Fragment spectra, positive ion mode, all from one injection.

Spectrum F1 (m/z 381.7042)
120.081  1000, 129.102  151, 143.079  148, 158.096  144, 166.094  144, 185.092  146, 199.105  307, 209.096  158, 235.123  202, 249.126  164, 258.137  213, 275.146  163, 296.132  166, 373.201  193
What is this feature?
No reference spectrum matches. No formula scored well. Fragments with one fitting formula: 158.096 C11H12N+, 120.081 C8H10N+. It comes off at 3.5 min.

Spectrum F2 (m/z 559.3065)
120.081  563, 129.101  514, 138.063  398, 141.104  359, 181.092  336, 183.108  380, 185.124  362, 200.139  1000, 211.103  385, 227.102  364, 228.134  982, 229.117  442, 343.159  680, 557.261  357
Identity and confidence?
Best ion formula, uncertain: C24H43N6O9+. A better scan would help confirm this. It comes off at 3.6 min.
Fragment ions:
- 120.081: C8H10N+
- 129.101: C6H13N2O+
- 181.092: C4H13N4O4+
- 183.108: C4H15N4O4+
- 200.139: C9H18N3O2+
- 211.103: C5H15N4O5+
- 229.117: C10H17N2O4+
- 343.159: C14H23N4O6+

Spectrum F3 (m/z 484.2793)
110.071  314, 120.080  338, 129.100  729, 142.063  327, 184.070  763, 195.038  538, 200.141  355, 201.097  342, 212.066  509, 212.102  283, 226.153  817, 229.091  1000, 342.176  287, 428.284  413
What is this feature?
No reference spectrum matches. No formula scored well. Fragments with one fitting formula: 120.080 C8H10N+. It comes off at 3.6 min.

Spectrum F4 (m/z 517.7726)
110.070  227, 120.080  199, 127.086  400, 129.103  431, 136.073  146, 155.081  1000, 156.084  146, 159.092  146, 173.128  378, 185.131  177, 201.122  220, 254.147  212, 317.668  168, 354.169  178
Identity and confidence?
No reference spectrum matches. No formula scored well. Fragments with one fitting formula: 127.086 C6H11N2O+, 120.080 C8H10N+. It comes off at 3.8 min.

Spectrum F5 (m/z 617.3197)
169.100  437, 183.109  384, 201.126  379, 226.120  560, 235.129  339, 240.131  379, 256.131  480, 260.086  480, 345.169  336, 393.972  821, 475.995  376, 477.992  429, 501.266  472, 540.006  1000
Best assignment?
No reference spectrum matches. No formula scored well. Fragments with one fitting formula: 169.100 C13H13+. It comes off at 3.8 min.

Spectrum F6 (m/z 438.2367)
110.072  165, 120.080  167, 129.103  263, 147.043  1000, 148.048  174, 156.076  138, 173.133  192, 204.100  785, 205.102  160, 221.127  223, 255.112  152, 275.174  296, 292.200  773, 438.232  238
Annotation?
Tentatively Dicoumaroyl Spermidine, O=C(C=Cc1ccc(O)cc1)NCCCCNCCCNC(=O)C=Cc1ccc(O)cc1 (C25H31N3O4, [M+H]+). It comes off at 3.8 min.
Fragment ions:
- 110.072: C5H8N3+
- 120.080: C8H10N+
- 147.043: C9H7O2+
- 156.076: C6H10N3O2+
- 204.100: C12H14NO2+
- 221.127: C12H17N2O2+
- 255.112: C15H15N2O2+
- 275.174: C16H23N2O2+
- 292.200: C16H26N3O2+
- 438.232: precursor
Chance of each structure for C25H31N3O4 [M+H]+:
- Dicoumaroyl Spermidine, O=C(C=Cc1ccc(O)cc1)NCCCCNCCCNC(=O)C=Cc1ccc(O)cc1 (0.55)
- O=C1CC(c2ccc(O)cc2)NCCCN(C(=O)C=Cc2ccc(O)cc2)CCCCN1 (0.14)
- something else (0.31)

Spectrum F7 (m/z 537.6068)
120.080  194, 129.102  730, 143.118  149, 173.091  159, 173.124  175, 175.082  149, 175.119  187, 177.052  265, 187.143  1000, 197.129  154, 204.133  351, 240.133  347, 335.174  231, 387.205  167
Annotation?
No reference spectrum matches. No formula scored well. Fragments with one fitting formula: 143.118 C7H15N2O+, 129.102 C6H13N2O+, 120.080 C8H10N+. It comes off at 3.9 min.

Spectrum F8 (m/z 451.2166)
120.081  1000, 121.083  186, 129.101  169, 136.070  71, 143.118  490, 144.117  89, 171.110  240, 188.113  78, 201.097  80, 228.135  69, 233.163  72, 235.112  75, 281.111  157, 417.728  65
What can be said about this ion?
Best ion formula, uncertain: C21H31N4O7+. It comes off at 3.9 min.
Fragment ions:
- 120.081: C8H10N+
- 129.101: C6H13N2O+
- 136.070: C3H10N3O3+
- 143.118: C7H15N2O+
- 201.097: C7H13N4O3+
- 233.163: C14H21N2O+
- 235.112: C17H15O+
- 281.111: C13H17N2O5+

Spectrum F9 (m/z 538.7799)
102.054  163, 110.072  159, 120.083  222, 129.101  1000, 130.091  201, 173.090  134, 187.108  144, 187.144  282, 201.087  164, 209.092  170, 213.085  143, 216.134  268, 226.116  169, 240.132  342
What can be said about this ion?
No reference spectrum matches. No formula scored well. Fragments with one fitting formula: 102.054 C4H8NO2+. It comes off at 4.0 min.

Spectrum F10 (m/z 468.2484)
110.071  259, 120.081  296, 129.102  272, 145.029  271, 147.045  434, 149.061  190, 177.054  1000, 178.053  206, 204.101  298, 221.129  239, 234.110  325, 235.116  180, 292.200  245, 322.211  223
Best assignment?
[M+H]+ of C26H33N3O5; a weak lead is COc1cc(C=CC(=O)NCCCCNCCCNC(=O)C=Cc2ccc(O)cc2)ccc1O or something close to it. It comes off at 4.0 min.
Fragment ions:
- 110.071: C5H8N3+
- 120.081: C8H10N+
- 129.102: C6H13N2O+
- 177.054: C10H9O3+
- 204.101: C12H14NO2+
- 221.129: C12H17N2O2+
- 292.200: C16H26N3O2+
- 322.211: C17H28N3O3+
Chance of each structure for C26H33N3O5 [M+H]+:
- COc1cc(C=CC(=O)NCCCCNCCCNC(=O)C=Cc2ccc(O)cc2)ccc1O (0.06)
- COc1cc(C=CC(=O)NCCCNCCCCNC(=O)C=Cc2ccc(O)cc2)ccc1O (0.05)
- COc1cc(C=CC(=O)N(CCCCN)CCCNC(=O)C=Cc2ccc(O)cc2)ccc1O (0.04)
- COc1cc(C=CC(=O)N(CCCN)CCCCNC(=O)C=Cc2ccc(O)cc2)ccc1O (0.04)
- COc1cc(C=CC(=O)NCCCN(CCCCN)C(=O)C=Cc2ccc(O)cc2)ccc1O (0.03)
- something else (0.78)

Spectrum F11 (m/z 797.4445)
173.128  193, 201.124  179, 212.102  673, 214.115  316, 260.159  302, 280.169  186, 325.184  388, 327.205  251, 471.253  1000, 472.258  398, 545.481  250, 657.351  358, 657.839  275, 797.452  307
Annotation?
Best ion formula, uncertain: C35H61N10O11+. A better scan would help confirm this. It comes off at 4.1 min.
Fragment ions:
- 173.128: C8H17N2O2+
- 201.124: C12H15N3+•
- 212.102: C9H14N3O3+
- 260.159: C11H22N3O4+
- 280.169: C19H22NO+
- 797.452: precursor

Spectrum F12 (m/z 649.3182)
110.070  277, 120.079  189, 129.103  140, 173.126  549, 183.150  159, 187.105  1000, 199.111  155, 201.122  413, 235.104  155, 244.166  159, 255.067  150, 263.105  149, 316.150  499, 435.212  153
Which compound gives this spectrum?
Likely formula C30H44N6O10 ([M+H]+, ion C30H45N6O10+). Likely class: Polypeptides. A better scan would help confirm this. It comes off at 4.2 min.
Fragment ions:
- 110.070: C5H8N3+
- 129.103: C6H13N2O+
- 199.111: C14H15O+
- 201.122: C9H17N2O3+
- 263.105: C18H15O2+
- 316.150: C13H22N3O6+
Chance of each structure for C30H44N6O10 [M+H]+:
- CC(C)CC(NC(=O)C(N)CO)C(=O)NC(CC(=O)O)C(=O)NC(Cc1ccccc1)C(=O)N1CCCC1C(=O)NC(C)C(=O)O (in silico) (0.13)
- something else (0.87)

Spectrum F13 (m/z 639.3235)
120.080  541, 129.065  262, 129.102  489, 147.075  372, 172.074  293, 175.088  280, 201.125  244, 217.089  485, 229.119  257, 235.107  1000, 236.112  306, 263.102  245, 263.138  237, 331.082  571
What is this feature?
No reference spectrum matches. No formula scored well. Fragments with one fitting formula: 147.075 C5H11N2O3+, 129.065 C5H9N2O2+, 120.080 C8H10N+. It comes off at 4.3 min.

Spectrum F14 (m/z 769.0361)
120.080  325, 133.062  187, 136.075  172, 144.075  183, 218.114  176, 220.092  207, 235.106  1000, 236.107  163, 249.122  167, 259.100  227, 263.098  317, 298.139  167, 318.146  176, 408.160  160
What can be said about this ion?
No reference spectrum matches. No formula scored well. Fragments with one fitting formula: 144.075 C5H10N3O2+, 120.080 C8H10N+. It comes off at 4.4 min.

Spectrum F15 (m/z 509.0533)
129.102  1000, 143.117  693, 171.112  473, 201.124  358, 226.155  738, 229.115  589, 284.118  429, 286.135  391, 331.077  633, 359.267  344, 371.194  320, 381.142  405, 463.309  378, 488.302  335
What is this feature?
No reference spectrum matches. No formula scored well. It comes off at 4.5 min.

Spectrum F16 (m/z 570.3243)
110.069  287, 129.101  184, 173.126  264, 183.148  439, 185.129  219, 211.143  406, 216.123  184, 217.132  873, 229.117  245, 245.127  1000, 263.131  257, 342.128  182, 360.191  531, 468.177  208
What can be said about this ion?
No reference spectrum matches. No formula scored well. It comes off at 4.7 min.

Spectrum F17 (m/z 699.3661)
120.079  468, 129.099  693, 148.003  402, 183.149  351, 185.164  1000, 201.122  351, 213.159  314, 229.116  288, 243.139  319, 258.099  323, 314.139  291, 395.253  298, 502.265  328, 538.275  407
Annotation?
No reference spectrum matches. No formula scored well. It comes off at 4.8 min.

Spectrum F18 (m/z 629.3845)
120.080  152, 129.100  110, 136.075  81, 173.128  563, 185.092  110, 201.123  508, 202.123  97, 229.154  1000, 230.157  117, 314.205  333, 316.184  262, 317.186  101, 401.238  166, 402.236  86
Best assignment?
Likely formula C29H52N6O9 ([M+H]+, ion C29H53N6O9+). It comes off at 4.9 min.
Fragment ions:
- 120.080: C8H10N+
- 136.075: C8H10NO+
- 173.128: C8H17N2O2+
- 185.092: C8H13N2O3+
- 201.123: C9H17N2O3+
- 229.154: C11H21N2O3+
- 314.205: C15H28N3O4+
- 316.184: C14H26N3O5+
- 401.238: C18H33N4O6+

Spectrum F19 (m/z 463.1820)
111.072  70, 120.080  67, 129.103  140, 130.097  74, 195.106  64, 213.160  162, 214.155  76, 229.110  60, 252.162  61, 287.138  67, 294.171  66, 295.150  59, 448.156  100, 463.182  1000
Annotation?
Likely Diferuloyl putrescine, COc1cc(C=CC(=O)NCCCCNC(=O)C=Cc2ccc(O)c(OC)c2)ccc1O (C24H28N2O6, [M+Na]+). Likely class: Cinnamic acids and derivatives. This ion alone may not settle the call. It comes off at 4.9 min.
Fragment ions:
- 120.080: C8H10N+
- 214.155: C13H21NNa+
- 229.110: C14H15NO2+•
- 252.162: C17H20N2+•
- 294.171: C19H22N2O+•
- 448.156: C23H25N2NaO6+•
- 463.182: precursor

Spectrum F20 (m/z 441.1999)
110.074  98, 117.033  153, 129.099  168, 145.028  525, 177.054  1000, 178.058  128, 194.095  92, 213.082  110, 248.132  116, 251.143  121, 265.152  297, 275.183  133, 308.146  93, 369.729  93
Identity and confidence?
Tentatively Diferuloyl putrescine, COc1cc(C=CC(=O)NCCCCNC(=O)C=Cc2ccc(O)c(OC)c2)ccc1O (C24H28N2O6, [M+H]+). Likely class: Cinnamic acids and derivatives. It comes off at 4.9 min.
Fragment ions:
- 117.033: C8H5O+
- 145.028: C9H5O2+
- 177.054: C10H9O3+
- 194.095: C14H12N+
- 251.143: C18H19O+
- 265.152: C14H21N2O3+
- 308.146: C16H22NO5+
Chance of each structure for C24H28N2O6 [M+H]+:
- Diferuloyl putrescine, COc1cc(C=CC(=O)NCCCCNC(=O)C=Cc2ccc(O)c(OC)c2)ccc1O (0.55)
- COc1cc(C=CC(=O)N(CCCCN)C(=O)C=Cc2ccc(O)c(OC)c2)ccc1O (0.14)
- something else (0.31)

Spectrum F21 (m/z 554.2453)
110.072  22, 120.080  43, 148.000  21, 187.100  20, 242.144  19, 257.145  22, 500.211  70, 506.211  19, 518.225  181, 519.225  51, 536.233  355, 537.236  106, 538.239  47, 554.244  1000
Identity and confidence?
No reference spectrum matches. Ranked ion formulas (unconfirmed): C27H35F3N3O6+ 0.11. Mass differences fit H2O to 536.233, 2 H2O to 518.225, 3 H2O to 500.211. Fragments with one fitting formula: 120.080 C8H10N+. It comes off at 5.0 min.

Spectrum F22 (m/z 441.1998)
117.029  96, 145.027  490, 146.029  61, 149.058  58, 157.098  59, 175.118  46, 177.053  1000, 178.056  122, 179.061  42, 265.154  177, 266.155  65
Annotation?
Likely Diferuloyl putrescine, COc1cc(C=CC(=O)NCCCCNC(=O)C=Cc2ccc(O)c(OC)c2)ccc1O (C24H28N2O6, [M+H]+). Likely class: Cinnamic acids and derivatives. It comes off at 5.1 min.
Fragment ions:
- 117.029: C3H5N2O3+
- 145.027: C9H5O2+
- 177.053: C10H9O3+ feruloyl acylium
- 265.154: C14H21N2O3+ (*NCCCCNC(=O)C=Cc1ccc(O)c(OC)c1)
Chance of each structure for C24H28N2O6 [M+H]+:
- Diferuloyl putrescine, COc1cc(C=CC(=O)NCCCCNC(=O)C=Cc2ccc(O)c(OC)c2)ccc1O (0.88)
- something else (0.12)

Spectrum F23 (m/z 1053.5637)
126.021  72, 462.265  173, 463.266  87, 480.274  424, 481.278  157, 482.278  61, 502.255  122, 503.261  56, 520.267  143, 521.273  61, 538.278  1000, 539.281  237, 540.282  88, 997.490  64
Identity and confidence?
Ion formula C52H90N2NaO14S2+; adduct and structure open. Some main peaks are unassigned, so the spectrum may be mixed. It comes off at 5.1 min.

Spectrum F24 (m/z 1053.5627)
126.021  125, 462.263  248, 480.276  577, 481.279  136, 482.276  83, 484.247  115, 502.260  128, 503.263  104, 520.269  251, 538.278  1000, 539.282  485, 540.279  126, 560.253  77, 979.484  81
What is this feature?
Ion formula C52H90N2NaO14S2+; adduct and structure open. Some main peaks are unassigned, so the spectrum may be mixed. It comes off at 5.1 min.

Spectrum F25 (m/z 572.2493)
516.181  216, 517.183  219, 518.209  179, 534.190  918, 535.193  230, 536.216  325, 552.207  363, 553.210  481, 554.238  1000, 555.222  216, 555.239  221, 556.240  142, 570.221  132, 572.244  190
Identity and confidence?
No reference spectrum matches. No formula scored well. Mass differences fit NH3 to 555.222, H2O to 554.238. It comes off at 5.1 min.

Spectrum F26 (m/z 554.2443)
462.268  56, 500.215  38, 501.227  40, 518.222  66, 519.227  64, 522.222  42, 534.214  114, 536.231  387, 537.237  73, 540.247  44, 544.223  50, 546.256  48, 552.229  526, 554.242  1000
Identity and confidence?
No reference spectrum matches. Ranked ion formulas (unconfirmed): C23H40NO14+ 0.72. Top candidate: [M+H]+ of C23H39NO14. Under C23H40NO14+: peaks explained: 536.231 C23H38NO13+, 518.222 C23H36NO12+. Mass differences fit H2O to 536.231, 2 H2O to 518.222. It comes off at 5.2 min.

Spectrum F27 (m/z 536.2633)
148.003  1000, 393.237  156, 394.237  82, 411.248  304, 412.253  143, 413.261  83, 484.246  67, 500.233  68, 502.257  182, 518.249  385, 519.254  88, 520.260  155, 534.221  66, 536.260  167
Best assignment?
[M+Na]+ of C26H43NO7S; a weak lead is CC(CCC(=O)NCCS(=O)(=O)O)C1CCC2C3C(O)CC4CC(O)CCC4(C)C3CC(=O)C12C or something close to it. Likely class: Steroids and steroid derivatives. It comes off at 5.3 min.
Fragment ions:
- 411.248: C24H36NaO4+
- 518.249: C26H41NNaO6S+ (loss of H2O)
- 536.260: precursor

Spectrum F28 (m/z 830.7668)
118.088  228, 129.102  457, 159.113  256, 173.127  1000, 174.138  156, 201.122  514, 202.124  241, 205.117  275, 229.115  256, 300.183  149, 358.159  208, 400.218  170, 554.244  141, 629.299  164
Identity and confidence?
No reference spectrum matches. No formula scored well. Fragments with one fitting formula: 129.102 C6H13N2O+. It comes off at 5.5 min.

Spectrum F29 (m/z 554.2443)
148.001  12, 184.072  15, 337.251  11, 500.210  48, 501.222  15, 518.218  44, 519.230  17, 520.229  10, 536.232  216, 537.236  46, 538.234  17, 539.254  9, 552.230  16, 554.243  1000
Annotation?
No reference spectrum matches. Ranked ion formulas (unconfirmed): C27H35F3N3O6+ 0.11. Mass differences fit H2O to 536.232, 3 H2O to 500.210. It comes off at 5.7 min.

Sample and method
Organism or sample type: Mus musculus
Acquired on: maXis
Preparation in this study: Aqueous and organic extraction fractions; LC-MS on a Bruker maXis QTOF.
Extract: aqueous
Dataset: Mouse dataset
Accession: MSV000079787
